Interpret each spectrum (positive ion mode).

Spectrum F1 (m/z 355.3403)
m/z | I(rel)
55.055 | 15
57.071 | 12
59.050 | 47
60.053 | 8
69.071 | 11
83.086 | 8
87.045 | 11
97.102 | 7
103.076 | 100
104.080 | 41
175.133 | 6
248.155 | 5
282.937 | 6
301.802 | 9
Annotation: The ion is C22H44NO2+. The selected precursor is its M+1 isotope peak. The spectrum may be mixed. It comes off at 165 s. Collision energy 40.

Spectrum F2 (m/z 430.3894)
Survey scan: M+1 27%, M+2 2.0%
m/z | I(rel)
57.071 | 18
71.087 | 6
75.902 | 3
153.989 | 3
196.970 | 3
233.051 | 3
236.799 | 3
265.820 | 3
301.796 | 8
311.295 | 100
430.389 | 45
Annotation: Ion formula probably C25H52NO4+. This scan alone may not settle the call. It comes off at 162 s. Collision energy 40.

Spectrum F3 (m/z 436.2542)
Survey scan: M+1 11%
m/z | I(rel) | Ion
69.035 | 10 | C4H5O+
113.060 | 100 | C6H9O2+
301.809 | 8 | 
349.035 | 4 | 
413.980 | 4 | 
Annotation: Tentatively C=C(C)C(=O)OCCOCCOCCOCCOCCOCCOC(=O)C(=C)C (C20H34O9, [M+NH4]+). Class: Carboxylic acids and derivatives. It comes off at 162 s. Collision energy 40.
Ranked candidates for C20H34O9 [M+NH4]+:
C=C(C)C(=O)OCCOCCOCCOCCOCCOCCOC(=O)C(=C)C, p=0.68
none of these, p=0.32

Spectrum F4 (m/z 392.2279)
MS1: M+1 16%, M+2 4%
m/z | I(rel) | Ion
69.034 | 11 | C4H5O+
113.060 | 100 | C6H9O2+
149.024 | 4 | 
301.782 | 5 | 
Annotation: Tentatively C=C(C)C(=O)OCCOCCOCCOCCOCCOC(=O)C(=C)C or a related isomer (C18H30O8, [M+NH4]+). It comes off at 165 s. Collision energy 40.
Ranked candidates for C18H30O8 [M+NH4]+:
C=C(C)C(=O)OCCOCCOCCOCCOCCOC(=O)C(=C)C, p=0.37
none of these, p=0.63

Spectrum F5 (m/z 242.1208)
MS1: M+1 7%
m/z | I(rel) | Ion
69.042 | 4 | 
93.058 | 5 | 
106.066 | 71 | C7H8N+
124.040 | 4 | C6H6NO2+
148.144 | 4 | 
167.103 | 4 | 
168.050 | 5 | C8H10NOS+
196.080 | 5 | C10H14NOS+
229.916 | 5 | 
242.121 | 100 | precursor
Annotation: Likely formula C12H19NO2S ([M+H]+, ion C12H20NO2S+). This scan alone may not settle the call. It comes off at 164 s. Collision energy 40.

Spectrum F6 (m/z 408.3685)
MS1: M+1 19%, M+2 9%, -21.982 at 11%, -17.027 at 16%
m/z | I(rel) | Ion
57.071 | 24 | C4H9+
81.071 | 71 | C6H9+
89.061 | 100 | 
109.102 | 33 | C8H13+
133.087 | 58 | 
136.044 | 37 | 
195.123 | 97 | C8H19O5+
272.068 | 22 | 
301.777 | 24 | 
301.808 | 26 | 
Annotation: Ion formula probably C22H50NO5+. It comes off at 162 s. Collision energy 40.
Ranked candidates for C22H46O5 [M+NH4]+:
2-[2-[2-(2-tetradecoxyethoxy)ethoxy]ethoxy]ethanol, CCCCCCCCCCCCCCOCCOCCOCCOCCO, p=0.39
none of these, p=0.61

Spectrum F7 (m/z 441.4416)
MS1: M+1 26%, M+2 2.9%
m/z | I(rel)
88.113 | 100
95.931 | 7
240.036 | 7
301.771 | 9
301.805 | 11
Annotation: By mass alone: 88.113 C5H14N+. Candidate ion formulas, none certain: C27H57N2O2+, score 0.27. It comes off at 164 s. Collision energy 40.

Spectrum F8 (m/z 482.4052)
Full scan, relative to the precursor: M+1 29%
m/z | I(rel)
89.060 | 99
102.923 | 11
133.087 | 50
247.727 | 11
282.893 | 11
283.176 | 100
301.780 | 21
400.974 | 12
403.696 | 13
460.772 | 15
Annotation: Likely formula C25H52O7 ([M+NH4]+, ion C25H56NO7+). It comes off at 166 s. Collision energy 40.

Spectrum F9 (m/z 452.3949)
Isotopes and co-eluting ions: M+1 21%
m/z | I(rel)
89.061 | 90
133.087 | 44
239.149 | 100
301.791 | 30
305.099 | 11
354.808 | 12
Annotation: Ion formula probably C24H54NO6+. This scan alone may not settle the call. It comes off at 166 s. Collision energy 40.

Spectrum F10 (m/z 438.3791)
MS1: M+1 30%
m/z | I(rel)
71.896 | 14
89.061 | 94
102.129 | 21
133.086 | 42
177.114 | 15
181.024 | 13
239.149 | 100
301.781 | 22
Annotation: The ion is C23H52NO6+. Class: Organooxygen compounds. It comes off at 164 s. Collision energy 40.

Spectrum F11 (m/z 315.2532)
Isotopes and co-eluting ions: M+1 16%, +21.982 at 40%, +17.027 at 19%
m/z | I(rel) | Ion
52.954 | 18 | 
55.055 | 26 | C4H7+
69.071 | 35 | C5H9+
81.071 | 24 | C6H9+
88.113 | 28 | 
93.071 | 24 | C7H9+
97.102 | 34 | C7H13+
121.102 | 64 | C9H13+
139.112 | 62 | C9H15O+
203.129 | 100 | C10H19O4+
204.037 | 22 | 
259.191 | 30 | 
263.718 | 22 | 
272.059 | 20 | 
301.809 | 26 | 
Annotation: Likely Dibutyl sebacate, CCCCOC(=O)CCCCCCCCC(=O)OCCCC (C18H34O4, [M+H]+). Class: Fatty Acyls. It comes off at 166 s. Collision energy 40.
Ranked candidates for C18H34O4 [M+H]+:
Dibutyl sebacate, CCCCOC(=O)CCCCCCCCC(=O)OCCCC, p=0.84
none of these, p=0.16

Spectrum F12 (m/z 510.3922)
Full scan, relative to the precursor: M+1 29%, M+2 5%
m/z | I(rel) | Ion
57.071 | 2 | 
60.082 | 11 | C3H10N+
62.983 | 3 | 
71.074 | 3 | 
86.097 | 25 | C5H12N+
104.108 | 100 | C5H14NO+
124.938 | 14 | 
125.000 | 14 | C2H6O4P+
167.980 | 20 | 
182.980 | 2 | 
184.074 | 16 | C5H15NO4P+
301.782 | 2 | 
449.242 | 22 | 
510.393 | 33 | precursor
Annotation: Likely formula C26H56NO6P ([M+H]+, ion C26H57NO6P+). Class: Glycerophospholipids. It comes off at 164 s. Collision energy 40.

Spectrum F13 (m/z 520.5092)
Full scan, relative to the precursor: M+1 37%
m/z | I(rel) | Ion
55.055 | 30 | C4H7+
57.035 | 12 | C3H5O+
57.071 | 22 | C4H9+
67.055 | 34 | C5H7+
69.071 | 20 | C5H9+
79.055 | 24 | C6H7+
81.071 | 29 | C6H9+
82.066 | 21 | C5H8N+
83.087 | 16 | C6H11+
93.071 | 23 | C7H9+
95.087 | 16 | C7H11+
121.101 | 8 | C9H13+
126.847 | 9 | 
216.782 | 8 | 
252.095 | 9 | 
264.269 | 100 | 
280.264 | 41 | 
301.810 | 9 | 
502.500 | 76 | C34H64NO+
520.511 | 77 | precursor
Annotation: The ion is C34H66NO2+. It comes off at 163 s. Collision energy 40.

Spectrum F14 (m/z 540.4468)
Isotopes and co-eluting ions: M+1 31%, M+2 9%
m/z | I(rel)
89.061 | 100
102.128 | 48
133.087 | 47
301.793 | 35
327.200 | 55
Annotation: Ion formula probably C28H62NO8+. It comes off at 163 s. Collision energy 40.

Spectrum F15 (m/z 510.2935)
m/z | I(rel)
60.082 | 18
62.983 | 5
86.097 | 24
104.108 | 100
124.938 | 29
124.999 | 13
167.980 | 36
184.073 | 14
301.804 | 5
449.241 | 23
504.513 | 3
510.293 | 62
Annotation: By mass alone: 104.108 C5H14NO+, 86.097 C5H12N+, 60.082 C3H10N+. The spectrum may be mixed. It comes off at 165 s. Collision energy 40.

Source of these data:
Source: Homo sapiens
MS platform: Thermo Q Exactive HF hybrid Orbitrap
Treatment: mock infection (DMEM only)
Time: 4 days
Material: A549 cells
Strain: A549
Study: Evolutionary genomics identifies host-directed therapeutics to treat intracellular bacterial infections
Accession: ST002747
